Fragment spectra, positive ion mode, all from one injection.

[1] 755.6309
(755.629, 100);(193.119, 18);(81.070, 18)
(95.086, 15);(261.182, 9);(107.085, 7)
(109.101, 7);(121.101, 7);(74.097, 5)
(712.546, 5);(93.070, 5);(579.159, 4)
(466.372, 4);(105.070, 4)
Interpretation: Fragments with one fitting formula: 109.101 C8H13+, 107.085 C8H11+, 105.070 C8H9+, 95.086 C7H11+, 93.070 C7H9+, 81.070 C6H9+, 74.097 C4H12N+. No formula scored well. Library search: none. Retention 622 s.

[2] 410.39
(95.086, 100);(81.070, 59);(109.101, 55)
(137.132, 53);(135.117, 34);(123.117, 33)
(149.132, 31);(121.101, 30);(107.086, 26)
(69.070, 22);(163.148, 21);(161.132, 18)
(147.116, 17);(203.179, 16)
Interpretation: Fragments with one fitting formula: 163.148 C12H19+, 161.132 C12H17+, 149.132 C11H17+, 147.116 C11H15+, 137.132 C10H17+, 123.117 C9H15+, 109.101 C8H13+, 107.086 C8H11+, 95.086 C7H11+, 81.070 C6H9+, 69.070 C5H9+. No formula scored well. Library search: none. Retention 627 s.

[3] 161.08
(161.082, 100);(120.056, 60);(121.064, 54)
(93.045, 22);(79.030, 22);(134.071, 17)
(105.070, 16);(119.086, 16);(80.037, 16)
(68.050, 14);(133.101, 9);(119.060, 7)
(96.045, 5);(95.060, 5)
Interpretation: Fragments with one fitting formula: 96.045 C5H6NO+, 95.060 C5H7N2+, 93.045 C5H5N2+, 79.030 C4H3N2+, 68.050 C4H6N+. No formula scored well. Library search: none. Retention 624 s.

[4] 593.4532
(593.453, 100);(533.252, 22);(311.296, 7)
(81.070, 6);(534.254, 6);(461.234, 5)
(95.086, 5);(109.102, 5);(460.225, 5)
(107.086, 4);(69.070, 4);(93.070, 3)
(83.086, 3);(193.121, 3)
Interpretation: Fragments with one fitting formula: 109.102 C8H13+, 107.086 C8H11+, 95.086 C7H11+, 93.070 C7H9+, 83.086 C6H11+, 81.070 C6H9+, 69.070 C5H9+. No formula scored well. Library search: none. Retention 627 s.

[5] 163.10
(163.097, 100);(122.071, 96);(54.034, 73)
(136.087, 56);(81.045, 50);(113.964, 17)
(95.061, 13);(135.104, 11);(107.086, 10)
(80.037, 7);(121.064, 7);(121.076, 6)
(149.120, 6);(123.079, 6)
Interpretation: Fragments with one fitting formula: 107.086 C8H11+, 95.061 C5H7N2+, 81.045 C4H5N2+, 54.034 C3H4N+. No formula scored well. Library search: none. Retention 627 s.

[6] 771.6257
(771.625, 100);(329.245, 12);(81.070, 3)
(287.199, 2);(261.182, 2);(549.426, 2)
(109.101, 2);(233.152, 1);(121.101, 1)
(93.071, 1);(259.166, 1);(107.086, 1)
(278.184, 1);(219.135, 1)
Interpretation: Fragments with one fitting formula: 109.101 C8H13+, 107.086 C8H11+, 93.071 C7H9+, 81.070 C6H9+. No formula scored well. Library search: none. Retention 629 s.

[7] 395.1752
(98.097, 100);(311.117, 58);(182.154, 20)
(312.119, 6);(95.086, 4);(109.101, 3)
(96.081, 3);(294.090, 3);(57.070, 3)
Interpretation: Fragments with one fitting formula: 98.097 C6H12N+. No formula scored well. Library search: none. Retention 626 s.

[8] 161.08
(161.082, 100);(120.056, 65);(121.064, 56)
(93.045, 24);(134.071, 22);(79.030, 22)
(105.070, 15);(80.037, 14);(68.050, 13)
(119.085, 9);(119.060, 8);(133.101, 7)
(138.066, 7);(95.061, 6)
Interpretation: Fragments with one fitting formula: 134.071 C7H8N3+, 95.061 C5H7N2+, 93.045 C5H5N2+, 79.030 C4H3N2+, 68.050 C4H6N+. No formula scored well. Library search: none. Retention 627 s.

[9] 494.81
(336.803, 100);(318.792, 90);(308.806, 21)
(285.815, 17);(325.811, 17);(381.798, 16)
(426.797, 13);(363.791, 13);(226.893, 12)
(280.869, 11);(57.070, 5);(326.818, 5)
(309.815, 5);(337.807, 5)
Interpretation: Likely inorganic or metal-containing ion. Retention 620 s.

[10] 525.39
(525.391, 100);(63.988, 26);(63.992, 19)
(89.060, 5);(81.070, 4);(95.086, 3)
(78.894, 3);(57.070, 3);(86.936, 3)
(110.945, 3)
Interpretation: Fragments with one fitting formula: 95.086 C7H11+, 89.060 C4H9O2+, 81.070 C6H9+, 57.070 C4H9+. No formula scored well. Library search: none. Retention 627 s.

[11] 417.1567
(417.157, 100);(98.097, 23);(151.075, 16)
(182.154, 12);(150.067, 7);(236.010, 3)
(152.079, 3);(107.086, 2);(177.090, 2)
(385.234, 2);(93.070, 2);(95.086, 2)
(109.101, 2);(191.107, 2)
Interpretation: Fragments with one fitting formula: 109.101 C8H13+, 107.086 C8H11+, 98.097 C6H12N+, 95.086 C7H11+, 93.070 C7H9+. No formula scored well. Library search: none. Retention 624 s.

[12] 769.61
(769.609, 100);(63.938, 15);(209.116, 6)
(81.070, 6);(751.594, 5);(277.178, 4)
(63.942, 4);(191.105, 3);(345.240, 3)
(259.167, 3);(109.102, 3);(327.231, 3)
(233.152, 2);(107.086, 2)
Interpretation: Fragments with one fitting formula: 109.102 C8H13+, 107.086 C8H11+, 81.070 C6H9+. No formula scored well. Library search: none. Retention 622 s.

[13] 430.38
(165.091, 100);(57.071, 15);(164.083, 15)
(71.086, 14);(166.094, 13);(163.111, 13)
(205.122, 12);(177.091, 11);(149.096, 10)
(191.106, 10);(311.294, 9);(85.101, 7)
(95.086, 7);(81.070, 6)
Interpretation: Fragments with one fitting formula: 149.096 C10H13O+, 95.086 C7H11+, 85.101 C6H13+, 81.070 C6H9+, 71.086 C5H11+, 57.071 C4H9+. No formula scored well. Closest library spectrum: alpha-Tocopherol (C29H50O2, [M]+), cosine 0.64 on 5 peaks; too weak to name it. Retention 622 s.

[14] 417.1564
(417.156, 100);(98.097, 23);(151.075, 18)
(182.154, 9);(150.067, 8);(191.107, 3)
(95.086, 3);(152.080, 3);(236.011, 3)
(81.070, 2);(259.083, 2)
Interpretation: Fragments with one fitting formula: 98.097 C6H12N+, 95.086 C7H11+, 81.070 C6H9+. No formula scored well. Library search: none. Retention 629 s.

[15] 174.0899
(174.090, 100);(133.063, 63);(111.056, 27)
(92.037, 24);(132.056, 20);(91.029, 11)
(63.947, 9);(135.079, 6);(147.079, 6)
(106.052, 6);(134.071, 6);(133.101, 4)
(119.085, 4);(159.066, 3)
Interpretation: Fragments with one fitting formula: 159.066 C8H7N4+, 134.071 C7H8N3+, 132.056 C7H6N3+, 119.085 C9H11+. No formula scored well. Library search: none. Retention 629 s.

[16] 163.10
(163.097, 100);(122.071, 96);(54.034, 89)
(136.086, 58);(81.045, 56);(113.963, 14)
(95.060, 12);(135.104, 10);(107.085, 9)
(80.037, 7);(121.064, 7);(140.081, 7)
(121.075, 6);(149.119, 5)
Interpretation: Fragments with one fitting formula: 107.085 C8H11+, 81.045 C4H5N2+, 54.034 C3H4N+. No formula scored well. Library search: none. Retention 623 s.

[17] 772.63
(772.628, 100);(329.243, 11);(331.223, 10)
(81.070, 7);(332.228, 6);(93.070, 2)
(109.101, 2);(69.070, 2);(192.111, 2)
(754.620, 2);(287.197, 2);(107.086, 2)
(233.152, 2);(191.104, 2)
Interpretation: Fragments with one fitting formula: 109.101 C8H13+, 107.086 C8H11+, 93.070 C7H9+, 81.070 C6H9+, 69.070 C5H9+. No formula scored well. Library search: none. Retention 621 s.

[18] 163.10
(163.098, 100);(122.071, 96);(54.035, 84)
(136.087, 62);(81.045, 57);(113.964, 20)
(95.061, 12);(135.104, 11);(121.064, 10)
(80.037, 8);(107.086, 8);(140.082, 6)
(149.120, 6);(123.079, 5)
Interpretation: Fragments with one fitting formula: 107.086 C8H11+, 95.061 C5H7N2+, 81.045 C4H5N2+, 54.035 C3H4N+. No formula scored well. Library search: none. Retention 630 s.

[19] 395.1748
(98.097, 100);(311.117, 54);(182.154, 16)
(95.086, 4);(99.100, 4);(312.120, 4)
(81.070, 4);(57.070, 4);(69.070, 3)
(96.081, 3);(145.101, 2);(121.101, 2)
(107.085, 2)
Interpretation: Fragments with one fitting formula: 98.097 C6H12N+. No formula scored well. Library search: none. Retention 622 s.

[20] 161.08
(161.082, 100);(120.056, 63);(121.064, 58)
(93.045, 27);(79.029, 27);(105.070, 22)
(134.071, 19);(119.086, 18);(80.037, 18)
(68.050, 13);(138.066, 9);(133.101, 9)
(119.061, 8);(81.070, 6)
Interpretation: Fragments with one fitting formula: 134.071 C7H8N3+, 93.045 C5H5N2+, 81.070 C6H9+, 79.029 C4H3N2+, 68.050 C4H6N+. No formula scored well. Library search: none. Retention 620 s.

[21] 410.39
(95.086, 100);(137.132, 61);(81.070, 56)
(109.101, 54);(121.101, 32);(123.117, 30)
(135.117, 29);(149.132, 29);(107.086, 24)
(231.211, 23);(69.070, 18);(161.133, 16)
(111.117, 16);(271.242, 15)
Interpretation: Fragments with one fitting formula: 161.133 C12H17+, 149.132 C11H17+, 137.132 C10H17+, 123.117 C9H15+, 111.117 C8H15+, 109.101 C8H13+, 107.086 C8H11+, 95.086 C7H11+, 81.070 C6H9+, 69.070 C5H9+. No formula scored well. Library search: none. Retention 623 s.

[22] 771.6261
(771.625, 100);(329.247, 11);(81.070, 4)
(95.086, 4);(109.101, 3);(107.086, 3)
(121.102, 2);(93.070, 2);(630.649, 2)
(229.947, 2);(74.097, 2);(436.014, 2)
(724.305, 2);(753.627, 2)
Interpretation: Fragments with one fitting formula: 109.101 C8H13+, 107.086 C8H11+, 95.086 C7H11+, 93.070 C7H9+, 81.070 C6H9+, 74.097 C4H12N+. No formula scored well. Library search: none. Retention 626 s.

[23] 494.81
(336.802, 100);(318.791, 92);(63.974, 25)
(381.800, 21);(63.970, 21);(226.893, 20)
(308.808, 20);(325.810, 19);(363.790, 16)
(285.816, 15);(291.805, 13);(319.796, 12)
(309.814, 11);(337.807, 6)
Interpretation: Likely inorganic or metal-containing ion. Retention 624 s.

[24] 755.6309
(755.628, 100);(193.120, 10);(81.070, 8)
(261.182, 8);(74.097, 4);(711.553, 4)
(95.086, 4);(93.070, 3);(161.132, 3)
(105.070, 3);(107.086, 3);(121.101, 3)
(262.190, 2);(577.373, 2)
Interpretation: Fragments with one fitting formula: 161.132 C12H17+, 107.086 C8H11+, 105.070 C8H9+, 95.086 C7H11+, 93.070 C7H9+, 81.070 C6H9+, 74.097 C4H12N+. No formula scored well. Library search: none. Retention 623 s.

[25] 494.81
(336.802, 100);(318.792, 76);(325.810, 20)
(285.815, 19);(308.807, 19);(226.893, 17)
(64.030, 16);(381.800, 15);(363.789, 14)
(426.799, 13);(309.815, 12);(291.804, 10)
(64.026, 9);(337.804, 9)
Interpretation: Likely inorganic or metal-containing ion. Retention 627 s.

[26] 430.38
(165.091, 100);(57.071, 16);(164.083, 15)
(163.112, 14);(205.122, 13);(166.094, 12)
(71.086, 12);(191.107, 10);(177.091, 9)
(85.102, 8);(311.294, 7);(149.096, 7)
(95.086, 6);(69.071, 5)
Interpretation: Fragments with one fitting formula: 163.112 C11H15O+, 149.096 C10H13O+, 95.086 C7H11+, 85.102 C6H13+, 71.086 C5H11+, 57.071 C4H9+. No formula scored well. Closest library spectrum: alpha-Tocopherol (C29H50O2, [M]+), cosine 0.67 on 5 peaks; too weak to name it. Retention 625 s.

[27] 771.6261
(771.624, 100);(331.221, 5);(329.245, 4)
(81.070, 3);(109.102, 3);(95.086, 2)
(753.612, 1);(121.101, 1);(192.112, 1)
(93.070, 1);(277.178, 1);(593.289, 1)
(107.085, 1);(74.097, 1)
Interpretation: Fragments with one fitting formula: 109.102 C8H13+, 107.085 C8H11+, 95.086 C7H11+, 93.070 C7H9+, 81.070 C6H9+, 74.097 C4H12N+. No formula scored well. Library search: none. Retention 622 s.

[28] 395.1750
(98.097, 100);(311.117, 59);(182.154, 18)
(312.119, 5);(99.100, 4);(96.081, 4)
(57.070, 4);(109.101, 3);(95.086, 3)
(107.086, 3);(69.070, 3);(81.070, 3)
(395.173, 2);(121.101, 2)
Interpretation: Fragments with one fitting formula: 98.097 C6H12N+. No formula scored well. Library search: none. Retention 630 s.

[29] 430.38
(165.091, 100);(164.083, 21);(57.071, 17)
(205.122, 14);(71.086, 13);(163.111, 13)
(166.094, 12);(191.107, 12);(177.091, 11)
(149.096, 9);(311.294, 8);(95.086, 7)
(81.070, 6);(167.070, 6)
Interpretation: Fragments with one fitting formula: 149.096 C10H13O+, 95.086 C7H11+, 81.070 C6H9+, 71.086 C5H11+, 57.071 C4H9+. No formula scored well. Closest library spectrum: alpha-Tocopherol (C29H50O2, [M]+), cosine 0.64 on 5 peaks; too weak to name it. Retention 629 s.

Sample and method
Organism: Euphorbiaceae
Mass spectrometer: Q-Exactive Plus
Preparation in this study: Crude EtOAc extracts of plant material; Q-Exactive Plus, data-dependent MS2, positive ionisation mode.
Method: Q-Exactive Plus, ddMS2, positive mode
Material: plant crude extract
Extract: ethyl acetate
Setting: New Caledonia
Title: New Caledonian Euphorbiaceae part1
